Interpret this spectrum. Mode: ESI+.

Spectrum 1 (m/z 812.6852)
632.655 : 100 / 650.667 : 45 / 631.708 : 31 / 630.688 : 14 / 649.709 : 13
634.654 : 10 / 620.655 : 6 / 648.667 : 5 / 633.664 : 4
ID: Ion formula probably C48H92NO8+. What was isolated is the M+2 isotope of that ion. tR 63.0 min.

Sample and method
Organism: Mus musculus
Acquired on: LTQ Orbitrap Velos
Method: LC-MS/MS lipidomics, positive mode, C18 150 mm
Time: 2 days
Material: brain cortex
Strain: C57BL/6J
Extract: MPLEx chloroform/methanol, lipid phase
Treatment: mock (PBS)
Title: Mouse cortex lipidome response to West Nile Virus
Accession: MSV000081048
